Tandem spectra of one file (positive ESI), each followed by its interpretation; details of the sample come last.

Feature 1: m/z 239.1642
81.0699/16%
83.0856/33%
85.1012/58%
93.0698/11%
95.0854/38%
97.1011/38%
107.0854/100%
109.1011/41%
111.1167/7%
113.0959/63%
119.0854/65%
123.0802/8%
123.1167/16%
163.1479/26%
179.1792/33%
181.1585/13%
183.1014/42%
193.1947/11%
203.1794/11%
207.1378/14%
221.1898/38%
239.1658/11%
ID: Ion C14H23O3+, likely [M+H]+ of C14H22O3; structure open. (p = 0.83). It comes off at 9.8 min.
Peak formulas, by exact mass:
81.0699 C6H9+
83.0856 C6H11+
85.1012 C6H13+
93.0698 C7H9+
95.0854 C7H11+
97.1011 C7H13+
107.0854 C8H11+
109.1011 C8H13+
111.1167 C8H15+
113.0959 C7H13O+
119.0854 C9H11+
123.1167 C9H15+
163.1479 C12H19+
181.1585 C12H21O+
183.1014 C10H15O3+
207.1378 C13H19O2+
239.1658 C14H23O3+ precursor

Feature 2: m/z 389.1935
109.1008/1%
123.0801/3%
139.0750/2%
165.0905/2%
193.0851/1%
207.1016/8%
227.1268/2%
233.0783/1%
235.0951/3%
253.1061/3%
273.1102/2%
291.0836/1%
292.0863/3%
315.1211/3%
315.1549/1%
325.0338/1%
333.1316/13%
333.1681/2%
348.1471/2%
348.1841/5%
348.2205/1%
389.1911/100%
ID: Ion formula probably C20H30NaO6+. (p = 0.81). It comes off at 9.9 min.
Peak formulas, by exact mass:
109.1008 C8H13+
139.0750 C8H11O2+
165.0905 C10H13O2+
193.0851 C11H13O3+
207.1016 C12H15O3+
227.1268 C12H19O4+
233.0783 C11H14NaO4+
253.1061 C13H17O5+
273.1102 C14H18NaO4+
291.0836 C13H16NaO6+
333.1316 C16H22NaO6+
389.1911 C20H30NaO6+ precursor

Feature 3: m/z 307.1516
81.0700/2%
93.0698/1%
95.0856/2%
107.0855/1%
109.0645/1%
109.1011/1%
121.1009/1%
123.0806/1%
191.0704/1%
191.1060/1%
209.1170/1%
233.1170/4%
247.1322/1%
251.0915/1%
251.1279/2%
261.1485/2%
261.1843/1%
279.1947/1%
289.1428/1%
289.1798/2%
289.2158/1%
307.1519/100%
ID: Ion formula probably C15H24NaO5+. (p = 0.66). It comes off at 10.0 min.
Peak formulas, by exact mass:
81.0700 C6H9+
93.0698 C7H9+
95.0856 C7H11+
107.0855 C8H11+
109.0645 C7H9O+
109.1011 C8H13+
121.1009 C9H13+
191.1060 C12H15O2+
209.1170 C12H17O3+
233.1170 C14H17O3+
247.1322 C15H19O3+
251.1279 C14H19O4+
307.1519 C15H24NaO5+ precursor

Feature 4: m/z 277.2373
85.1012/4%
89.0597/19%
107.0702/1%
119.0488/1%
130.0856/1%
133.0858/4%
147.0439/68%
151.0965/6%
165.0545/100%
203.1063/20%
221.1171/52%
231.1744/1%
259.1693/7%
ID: The ion is C15H33O4+. Much of the strong signal is not assigned to this ion. It comes off at 10.0 min.

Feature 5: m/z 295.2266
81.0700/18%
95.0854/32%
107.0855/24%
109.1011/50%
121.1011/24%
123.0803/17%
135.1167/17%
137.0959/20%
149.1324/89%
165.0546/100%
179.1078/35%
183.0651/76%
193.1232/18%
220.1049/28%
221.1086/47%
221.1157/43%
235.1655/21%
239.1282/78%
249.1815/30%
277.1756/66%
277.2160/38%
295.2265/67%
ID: Ion formula probably C18H31O3+. A better scan would help confirm this. It comes off at 10.1 min.

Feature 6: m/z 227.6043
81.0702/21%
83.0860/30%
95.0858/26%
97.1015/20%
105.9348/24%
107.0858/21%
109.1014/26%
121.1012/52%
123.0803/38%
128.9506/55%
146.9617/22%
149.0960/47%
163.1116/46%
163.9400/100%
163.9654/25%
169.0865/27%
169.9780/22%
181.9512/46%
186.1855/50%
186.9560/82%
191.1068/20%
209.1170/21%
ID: Formula: undetermined. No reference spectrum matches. It comes off at 10.1 min.

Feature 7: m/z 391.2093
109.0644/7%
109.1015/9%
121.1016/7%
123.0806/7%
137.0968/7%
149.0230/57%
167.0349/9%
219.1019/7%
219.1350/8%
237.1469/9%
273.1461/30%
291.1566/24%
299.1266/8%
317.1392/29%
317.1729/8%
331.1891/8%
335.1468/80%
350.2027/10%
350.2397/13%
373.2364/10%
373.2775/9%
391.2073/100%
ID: Ion formula probably C20H32NaO6+. (p = 0.74). It comes off at 10.2 min.
Peak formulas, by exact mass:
109.0644 C7H9O+
109.1015 C8H13+
121.1016 C9H13+
137.0968 C9H13O+
149.0230 C8H5O3+
219.1019 C13H15O3+
219.1350 C12H20NaO2+
237.1469 C12H22NaO3+
273.1461 C15H22NaO3+
291.1566 C15H24NaO4+
317.1729 C17H26NaO4+
335.1468 C16H24NaO6+
391.2073 C20H32NaO6+ precursor

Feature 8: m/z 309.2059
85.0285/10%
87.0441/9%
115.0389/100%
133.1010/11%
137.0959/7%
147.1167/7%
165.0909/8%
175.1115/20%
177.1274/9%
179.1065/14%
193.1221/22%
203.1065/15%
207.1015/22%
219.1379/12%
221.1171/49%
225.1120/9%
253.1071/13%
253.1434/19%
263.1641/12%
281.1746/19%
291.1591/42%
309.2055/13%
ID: Ion C18H29O4+, likely [M+H]+ of C18H28O4; structure open. (p = 0.84). It comes off at 10.2 min.
Peak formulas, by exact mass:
85.0285 C4H5O2+
87.0441 C4H7O2+
115.0389 C5H7O3+
133.1010 C10H13+
137.0959 C9H13O+
147.1167 C11H15+
165.0909 C10H13O2+
175.1115 C12H15O+
177.1274 C12H17O+
179.1065 C11H15O2+
193.1221 C12H17O2+
207.1015 C12H15O3+
219.1379 C14H19O2+
221.1171 C13H17O3+
225.1120 C12H17O4+
253.1434 C14H21O4+
263.1641 C16H23O3+
281.1746 C16H25O4+
309.2055 C18H29O4+ precursor

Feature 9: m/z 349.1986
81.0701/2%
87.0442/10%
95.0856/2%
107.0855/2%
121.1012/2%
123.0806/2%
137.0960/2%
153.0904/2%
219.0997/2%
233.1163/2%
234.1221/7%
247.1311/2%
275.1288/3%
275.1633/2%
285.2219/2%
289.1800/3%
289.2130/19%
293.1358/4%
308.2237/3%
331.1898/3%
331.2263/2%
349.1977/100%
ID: Ion formula probably C18H30NaO5+. This ion alone may not settle the call. (p = 0.73). It comes off at 10.3 min.
Peak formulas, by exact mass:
81.0701 C6H9+
87.0442 C4H7O2+
95.0856 C7H11+
107.0855 C8H11+
121.1012 C9H13+
137.0960 C9H13O+
153.0904 C9H13O2+
219.0997 C11H16NaO3+
247.1311 C13H20NaO3+
275.1633 C17H23O3+
289.1800 C18H25O3+
293.1358 C14H22NaO5+
349.1977 C18H30NaO5+ precursor

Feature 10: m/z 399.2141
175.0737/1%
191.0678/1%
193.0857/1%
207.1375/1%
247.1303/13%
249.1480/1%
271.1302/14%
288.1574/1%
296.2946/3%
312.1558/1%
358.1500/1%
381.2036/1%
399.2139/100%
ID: Ion formula probably C22H32NaO5+. (p = 0.69). It comes off at 10.3 min.
Peak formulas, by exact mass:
175.0737 C9H12NaO2+
191.0678 C9H12NaO3+
193.0857 C11H13O3+
207.1375 C13H19O2+
247.1303 C13H20NaO3+
249.1480 C15H21O3+
271.1302 C15H20NaO3+
381.2036 C22H30NaO4+
399.2139 C22H32NaO5+ precursor

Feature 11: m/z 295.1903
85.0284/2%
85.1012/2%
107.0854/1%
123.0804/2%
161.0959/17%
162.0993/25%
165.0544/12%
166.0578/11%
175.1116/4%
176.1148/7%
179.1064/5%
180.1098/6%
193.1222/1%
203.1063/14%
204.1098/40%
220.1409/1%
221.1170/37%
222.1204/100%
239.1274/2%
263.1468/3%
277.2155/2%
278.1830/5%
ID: Ion C17H27O4+, likely [M+H]+ of C17H26O4; structure open. Much of the strong signal is not assigned to this ion. It comes off at 10.4 min.

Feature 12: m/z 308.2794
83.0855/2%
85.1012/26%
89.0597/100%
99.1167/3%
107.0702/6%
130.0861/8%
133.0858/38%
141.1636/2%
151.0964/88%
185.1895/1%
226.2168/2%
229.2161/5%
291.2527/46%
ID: [M+NH4]+ of C16H34O4; a weak lead is 2-[2-(2-decoxyethoxy)ethoxy]ethanol, CCCCCCCCCCOCCOCCOCCO or something close to it. (p = 0.56). It comes off at 10.4 min.
Peak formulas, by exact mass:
85.1012 C6H13+
107.0702 C4H11O3+
151.0964 C6H15O4+
229.2161 C14H29O2+
291.2527 C16H35O4+
Structure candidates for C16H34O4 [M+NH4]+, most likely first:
2-[2-(2-decoxyethoxy)ethoxy]ethanol, CCCCCCCCCCOCCOCCOCCO 0.56
2-[2-[2-(8-methylnonoxy)ethoxy]ethoxy]ethanol, CC(C)CCCCCCCOCCOCCOCCO 0.11
other 0.33

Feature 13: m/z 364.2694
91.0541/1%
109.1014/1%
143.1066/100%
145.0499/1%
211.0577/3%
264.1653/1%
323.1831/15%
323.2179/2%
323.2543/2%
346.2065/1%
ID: Ion formula probably C18H38NO6+. (p = 0.83). It comes off at 10.5 min.
Peak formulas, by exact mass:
143.1066 C8H15O2+

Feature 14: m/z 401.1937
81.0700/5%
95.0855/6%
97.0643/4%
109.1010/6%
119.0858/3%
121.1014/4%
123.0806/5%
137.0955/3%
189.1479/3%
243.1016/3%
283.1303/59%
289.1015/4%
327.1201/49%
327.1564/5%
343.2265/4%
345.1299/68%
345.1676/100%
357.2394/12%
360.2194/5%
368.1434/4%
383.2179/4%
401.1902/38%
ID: Neutral losses: C4H8 to 345.1299. Fragments with one fitting formula: 109.1010 C8H13+, 95.0855 C7H11+. Candidate ion formulas, none certain: C16H34O9P+ (77% of fragment height). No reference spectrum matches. It comes off at 10.5 min.

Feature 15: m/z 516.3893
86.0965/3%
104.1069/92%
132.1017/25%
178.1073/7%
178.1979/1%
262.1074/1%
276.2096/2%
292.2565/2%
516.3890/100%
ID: [M+H]+ of C28H53NO7; a weak lead is LDGCC 18:1, CCCCCCCCC=CCCCCCCCC(=O)OCC(O)COC(OCC[N+](C)(C)C)C(=O)[O-] or something close to it. (p = 0.63). It comes off at 10.5 min.
Peak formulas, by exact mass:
104.1069 C5H14NO+
132.1017 C6H14NO2+
178.1073 C7H16NO4+
516.3890 C28H54NO7+ precursor
Structure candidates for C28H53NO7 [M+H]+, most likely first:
LDGCC 18:1, CCCCCCCCC=CCCCCCCCC(=O)OCC(O)COC(OCC[N+](C)(C)C)C(=O)[O-] 0.63
other 0.37

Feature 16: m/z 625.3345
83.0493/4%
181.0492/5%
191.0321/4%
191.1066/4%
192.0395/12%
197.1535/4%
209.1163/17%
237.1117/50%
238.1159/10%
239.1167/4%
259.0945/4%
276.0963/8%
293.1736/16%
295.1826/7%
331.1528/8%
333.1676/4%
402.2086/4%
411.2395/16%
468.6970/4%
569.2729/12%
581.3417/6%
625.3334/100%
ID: Ion formula probably C34H50NaO9+. (p = 0.58). It comes off at 10.5 min.
Peak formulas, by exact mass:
83.0493 C5H7O+
181.0492 C9H9O4+
191.0321 C8H8NaO4+
191.1066 C12H15O2+
192.0395 C8H9NaO4+•
197.1535 C12H21O2+
209.1163 C12H17O3+
237.1117 C13H17O4+
259.0945 C13H16NaO4+
276.0963 C13H17NaO5+•
293.1736 C17H25O4+
331.1528 C19H23O5+
333.1676 C17H26NaO5+
569.2729 C30H42NaO9+
625.3334 C34H50NaO9+ precursor

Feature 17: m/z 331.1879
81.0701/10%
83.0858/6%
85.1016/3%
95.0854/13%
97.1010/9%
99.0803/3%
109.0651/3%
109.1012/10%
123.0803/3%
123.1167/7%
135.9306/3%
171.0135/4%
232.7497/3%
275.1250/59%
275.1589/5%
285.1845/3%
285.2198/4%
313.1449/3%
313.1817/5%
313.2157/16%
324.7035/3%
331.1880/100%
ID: Ion formula probably C18H28NaO4+. (p = 0.67). It comes off at 10.6 min.
Peak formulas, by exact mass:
81.0701 C6H9+
83.0858 C6H11+
85.1016 C6H13+
95.0854 C7H11+
97.1010 C7H13+
99.0803 C6H11O+
109.0651 C7H9O+
109.1012 C8H13+
123.1167 C9H15+
275.1250 C14H20NaO4+
331.1880 C18H28NaO4+ precursor

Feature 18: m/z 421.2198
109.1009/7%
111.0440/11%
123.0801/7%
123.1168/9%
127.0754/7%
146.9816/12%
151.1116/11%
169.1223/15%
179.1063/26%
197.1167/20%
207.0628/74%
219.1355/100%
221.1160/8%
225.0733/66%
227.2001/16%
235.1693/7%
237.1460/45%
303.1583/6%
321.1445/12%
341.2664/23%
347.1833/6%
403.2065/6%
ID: Fragments with one fitting formula: 169.1223 C10H17O2+, 151.1116 C10H15O+, 127.0754 C7H11O2+, 123.1168 C9H15+, 111.0440 C6H7O2+, 109.1009 C8H13+. Candidate ion formulas, none certain: C21H34NaO7+ (84% of fragment height). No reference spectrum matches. It comes off at 10.6 min.

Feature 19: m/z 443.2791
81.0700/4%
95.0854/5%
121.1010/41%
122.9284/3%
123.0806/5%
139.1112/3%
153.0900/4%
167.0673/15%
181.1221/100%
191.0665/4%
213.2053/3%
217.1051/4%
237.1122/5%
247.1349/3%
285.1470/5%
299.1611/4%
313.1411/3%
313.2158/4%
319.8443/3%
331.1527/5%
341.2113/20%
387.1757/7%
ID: Ion formula probably C27H39O5+. (p = 0.64). It comes off at 10.6 min.
Peak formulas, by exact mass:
81.0700 C6H9+
95.0854 C7H11+
121.1010 C9H13+
153.0900 C9H13O2+
181.1221 C11H17O2+
237.1122 C13H17O4+
341.2113 C22H29O3+

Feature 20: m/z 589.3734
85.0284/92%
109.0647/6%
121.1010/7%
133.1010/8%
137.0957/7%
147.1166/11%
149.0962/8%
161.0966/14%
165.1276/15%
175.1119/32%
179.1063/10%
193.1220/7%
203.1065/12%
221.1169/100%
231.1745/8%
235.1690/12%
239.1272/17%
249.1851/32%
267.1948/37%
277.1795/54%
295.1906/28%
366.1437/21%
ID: Ion formula probably C34H53O8+. (p = 0.89). It comes off at 10.6 min.
Peak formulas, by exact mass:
85.0284 C4H5O2+
109.0647 C7H9O+
121.1010 C9H13+
133.1010 C10H13+
137.0957 C9H13O+
147.1166 C11H15+
149.0962 C10H13O+
161.0966 C11H13O+
165.1276 C11H17O+
175.1119 C12H15O+
179.1063 C11H15O2+
193.1220 C12H17O2+
203.1065 C13H15O2+
221.1169 C13H17O3+
231.1745 C16H23O+
235.1690 C15H23O2+
239.1272 C13H19O4+
249.1851 C16H25O2+
267.1948 C16H27O3+
277.1795 C17H25O3+
295.1906 C17H27O4+

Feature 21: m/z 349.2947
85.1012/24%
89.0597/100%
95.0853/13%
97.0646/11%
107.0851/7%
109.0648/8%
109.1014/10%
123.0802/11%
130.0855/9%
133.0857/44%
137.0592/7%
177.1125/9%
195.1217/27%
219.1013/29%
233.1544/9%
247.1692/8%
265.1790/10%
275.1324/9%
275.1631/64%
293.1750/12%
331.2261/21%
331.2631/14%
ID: Ion C19H41O5+, likely [M+H]+ of C19H40O5; structure open. Class: Organooxygen compounds. (p = 0.77). It comes off at 10.7 min.
Peak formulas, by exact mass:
85.1012 C6H13+
95.0853 C7H11+
97.0646 C6H9O+
107.0851 C8H11+
109.0648 C7H9O+
109.1014 C8H13+
195.1217 C8H19O5+

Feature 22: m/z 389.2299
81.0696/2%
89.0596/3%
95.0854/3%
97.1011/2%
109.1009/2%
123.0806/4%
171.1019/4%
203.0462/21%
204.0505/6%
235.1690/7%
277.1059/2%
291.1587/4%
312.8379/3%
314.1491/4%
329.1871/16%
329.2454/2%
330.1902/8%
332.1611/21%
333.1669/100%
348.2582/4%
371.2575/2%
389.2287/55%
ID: Ion C21H34NaO5+, likely [M+Na]+ of C21H34O5; structure open. A better scan would help confirm this. (p = 0.70). It comes off at 10.8 min.
Peak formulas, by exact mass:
235.1690 C15H23O2+
291.1587 C17H23O4+
333.1669 C17H26NaO5+
389.2287 C21H34NaO5+ precursor

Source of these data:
MS platform: Q Exactive
Study design: Ocean dissolved organic matter (DOM) from a coastal pier was extracted on PPL sorbent at different sample pH values to optimize extraction. Duplicate extractions at pH 3 to 6 are compared, with blanks included.
Run type: blank
Study: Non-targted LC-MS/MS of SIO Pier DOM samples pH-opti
Keywords: DOM, non-targted metabolomics, San Diego, Ocean
